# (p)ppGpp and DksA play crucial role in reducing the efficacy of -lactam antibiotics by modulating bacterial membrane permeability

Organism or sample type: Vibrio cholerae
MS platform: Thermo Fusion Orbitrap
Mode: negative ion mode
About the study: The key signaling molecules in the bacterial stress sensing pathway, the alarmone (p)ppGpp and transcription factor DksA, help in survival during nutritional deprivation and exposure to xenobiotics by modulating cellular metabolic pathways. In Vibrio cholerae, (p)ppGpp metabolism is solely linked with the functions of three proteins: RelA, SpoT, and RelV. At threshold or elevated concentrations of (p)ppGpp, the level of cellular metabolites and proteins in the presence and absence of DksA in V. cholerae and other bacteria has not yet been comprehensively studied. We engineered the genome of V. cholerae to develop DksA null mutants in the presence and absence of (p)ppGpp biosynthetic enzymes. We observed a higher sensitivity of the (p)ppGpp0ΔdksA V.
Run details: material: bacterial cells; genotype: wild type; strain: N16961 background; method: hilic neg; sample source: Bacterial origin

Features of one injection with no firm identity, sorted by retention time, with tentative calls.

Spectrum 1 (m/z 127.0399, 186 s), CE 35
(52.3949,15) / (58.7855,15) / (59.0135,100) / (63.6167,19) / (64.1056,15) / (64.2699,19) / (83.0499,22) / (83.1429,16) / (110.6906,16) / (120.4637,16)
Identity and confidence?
Best ion formula, uncertain: C6H7O3-. Some main peaks are unassigned, so the spectrum may be mixed.

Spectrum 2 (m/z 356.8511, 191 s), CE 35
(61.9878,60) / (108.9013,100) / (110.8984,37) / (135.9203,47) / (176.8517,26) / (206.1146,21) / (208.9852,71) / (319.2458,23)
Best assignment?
Reads as inorganic or metal-containing ion.

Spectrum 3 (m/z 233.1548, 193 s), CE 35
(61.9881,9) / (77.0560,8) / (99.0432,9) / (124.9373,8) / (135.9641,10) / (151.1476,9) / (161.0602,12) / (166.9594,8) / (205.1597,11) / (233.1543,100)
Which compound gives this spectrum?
Ion formula C15H21O2-; adduct and structure open.

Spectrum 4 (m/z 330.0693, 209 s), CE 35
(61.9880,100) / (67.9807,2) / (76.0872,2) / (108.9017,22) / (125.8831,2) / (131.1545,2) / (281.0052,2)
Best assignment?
Formula: undetermined. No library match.

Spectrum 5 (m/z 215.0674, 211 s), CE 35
(82.0295,65) <C4H4NO- (loss of C4H7NO4)> / (84.0449,10) <C4H6NO- (loss of C4H5NO4)> / (85.0402,25) <C3H5N2O- (loss of C5H6O4)> / (113.0349,12) <C4H5N2O2- (loss of C4H6O3)> / (128.0348,14) <C5H6NO3- (loss of C3H5NO2)> / (141.0666,72) <C6H9N2O2- (loss of C2H2O3)> / (153.0663,52) <C7H9N2O2- (loss of CH2O3)> / (180.8052,10) / (185.0565,100) <C7H9N2O4- (loss of CH2O)> / (215.0660,21) <C8H11N2O5- (precursor)>
Best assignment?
[M-H]- of C8H12N2O5; a weak lead is O=C1CCC(C(=O)NC(CO)C(=O)O)N1 or something close to it. Likely class: Carboxylic acids and derivatives.
Ranked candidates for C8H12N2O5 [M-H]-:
- O=C1CCC(C(=O)NC(CO)C(=O)O)N1, p=0.57
- something else, p=0.43

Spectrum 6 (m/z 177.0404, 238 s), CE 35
(52.0657,10) / (59.0134,18) <C2H3O2- (loss of C4H6O4)> / (59.6651,11) / (61.8226,11) / (72.6250,11) / (87.0083,100) <C3H3O3- (loss of C3H6O3)>
Which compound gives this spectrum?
C6H9O6-; most likely C6H10O6 as [M-H]-. No structure assigned.
Ranked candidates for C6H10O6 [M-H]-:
- Glucosone, O=CC(=O)C(O)C(O)C(O)CO, p=0.30
- 2-keto-3-deoxy-d-gluconic acid, O=C(O)C(=O)CC(O)C(O)CO, p=0.14
- 3-deoxy-threo-hex-2-ulopyranosonic acid, O=C(O)C1(O)CC(O)C(O)CO1, p=0.05
- something else, p=0.51

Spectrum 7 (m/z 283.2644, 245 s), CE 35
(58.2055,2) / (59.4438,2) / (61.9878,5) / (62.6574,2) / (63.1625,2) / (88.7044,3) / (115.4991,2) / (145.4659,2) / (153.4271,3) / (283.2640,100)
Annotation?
Best ion formula, uncertain: C18H35O2-. A better scan would help confirm this.

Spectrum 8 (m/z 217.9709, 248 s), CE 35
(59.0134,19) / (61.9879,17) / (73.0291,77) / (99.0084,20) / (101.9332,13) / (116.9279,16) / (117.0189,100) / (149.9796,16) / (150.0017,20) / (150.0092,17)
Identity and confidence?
Formula: undetermined. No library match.
